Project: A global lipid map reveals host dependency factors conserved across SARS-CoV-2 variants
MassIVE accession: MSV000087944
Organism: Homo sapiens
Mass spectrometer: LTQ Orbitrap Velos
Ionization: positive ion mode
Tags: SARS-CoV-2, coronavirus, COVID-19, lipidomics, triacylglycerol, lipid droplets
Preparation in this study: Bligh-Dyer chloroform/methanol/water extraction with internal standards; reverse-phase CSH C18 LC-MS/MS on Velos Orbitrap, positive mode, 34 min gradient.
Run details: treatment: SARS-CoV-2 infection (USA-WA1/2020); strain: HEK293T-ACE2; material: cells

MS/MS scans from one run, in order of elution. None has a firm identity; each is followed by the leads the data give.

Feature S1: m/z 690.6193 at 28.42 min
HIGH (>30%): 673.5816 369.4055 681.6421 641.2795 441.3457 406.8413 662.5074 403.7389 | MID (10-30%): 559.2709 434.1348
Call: Best ion formula, uncertain: C47H80NO2+. A better scan would help confirm this.

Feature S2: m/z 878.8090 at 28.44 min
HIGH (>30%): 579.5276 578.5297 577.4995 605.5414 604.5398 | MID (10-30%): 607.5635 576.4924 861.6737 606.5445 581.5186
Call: Best ion formula, uncertain: C55H106NO6+. The selected precursor is its M+2 isotope peak.

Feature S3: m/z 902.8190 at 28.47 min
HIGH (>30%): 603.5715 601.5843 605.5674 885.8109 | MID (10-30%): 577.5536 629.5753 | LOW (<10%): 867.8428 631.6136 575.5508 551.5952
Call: Likely formula C57H104O6 ([M+NH4]+, ion C57H108NO6+).

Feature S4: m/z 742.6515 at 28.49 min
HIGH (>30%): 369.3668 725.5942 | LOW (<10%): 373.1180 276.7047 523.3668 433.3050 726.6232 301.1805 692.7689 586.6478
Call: Best ion formula, uncertain: C51H84NO2+. A better scan would help confirm this. Some main peaks are unassigned, so the spectrum may be mixed.

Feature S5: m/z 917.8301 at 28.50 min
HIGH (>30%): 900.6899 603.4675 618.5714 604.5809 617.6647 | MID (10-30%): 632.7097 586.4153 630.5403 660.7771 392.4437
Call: Best ion formula, uncertain: C57H109N2O6+. Another ion of the same compound would help confirm this.

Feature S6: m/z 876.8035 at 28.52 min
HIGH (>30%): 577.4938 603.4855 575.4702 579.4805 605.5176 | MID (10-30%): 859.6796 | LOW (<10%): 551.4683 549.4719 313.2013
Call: Ion formula C55H106NO6+; adduct and structure open. A better scan would help confirm this. Some main peaks are unassigned, so the spectrum may be mixed.

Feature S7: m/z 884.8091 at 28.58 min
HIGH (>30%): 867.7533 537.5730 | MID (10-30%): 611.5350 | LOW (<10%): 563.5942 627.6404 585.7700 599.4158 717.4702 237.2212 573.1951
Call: Best ion formula, uncertain: C57H106NO5+. A better scan would help confirm this. Some main peaks are unassigned, so the spectrum may be mixed.

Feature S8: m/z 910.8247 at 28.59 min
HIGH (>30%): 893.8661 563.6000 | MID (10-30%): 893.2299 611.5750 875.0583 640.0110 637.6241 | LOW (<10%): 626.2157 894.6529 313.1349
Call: Best ion formula, uncertain: C59H108NO5+. A better scan would help confirm this.

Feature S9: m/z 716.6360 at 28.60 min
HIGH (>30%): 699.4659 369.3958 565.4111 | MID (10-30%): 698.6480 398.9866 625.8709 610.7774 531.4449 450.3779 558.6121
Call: Best ion formula, uncertain: C49H82NO2+. A better scan would help confirm this.

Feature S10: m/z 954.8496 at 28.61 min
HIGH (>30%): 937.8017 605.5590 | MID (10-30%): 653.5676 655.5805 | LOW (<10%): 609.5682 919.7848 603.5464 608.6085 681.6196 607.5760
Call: Ion formula C61H112NO6+; adduct and structure open. A better scan would help confirm this.

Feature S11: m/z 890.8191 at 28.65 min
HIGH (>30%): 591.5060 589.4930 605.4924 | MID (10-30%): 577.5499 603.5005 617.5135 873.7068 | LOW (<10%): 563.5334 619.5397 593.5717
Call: Ion formula C56H108NO6+; adduct and structure open. Some main peaks are unassigned, so the spectrum may be mixed.

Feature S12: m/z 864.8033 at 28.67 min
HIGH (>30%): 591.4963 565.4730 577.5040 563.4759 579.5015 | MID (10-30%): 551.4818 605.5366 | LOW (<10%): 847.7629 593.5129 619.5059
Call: Ion formula C54H106NO6+; adduct and structure open.

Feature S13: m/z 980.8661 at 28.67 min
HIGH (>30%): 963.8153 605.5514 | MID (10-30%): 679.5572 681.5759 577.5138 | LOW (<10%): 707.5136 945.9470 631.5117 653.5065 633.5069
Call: Ion formula C63H114NO6+; adduct and structure open. Some main peaks are unassigned, so the spectrum may be mixed.

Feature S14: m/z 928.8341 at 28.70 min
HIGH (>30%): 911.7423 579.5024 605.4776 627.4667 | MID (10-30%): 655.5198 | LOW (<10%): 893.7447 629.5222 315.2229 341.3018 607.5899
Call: Best ion formula, uncertain: C59H110NO6+. Some main peaks are unassigned, so the spectrum may be mixed.

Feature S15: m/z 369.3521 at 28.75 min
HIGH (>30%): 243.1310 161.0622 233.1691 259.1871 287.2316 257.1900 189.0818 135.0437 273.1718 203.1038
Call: Ion formula C27H45+; adduct and structure open. A better scan would help confirm this. Some main peaks are unassigned, so the spectrum may be mixed.
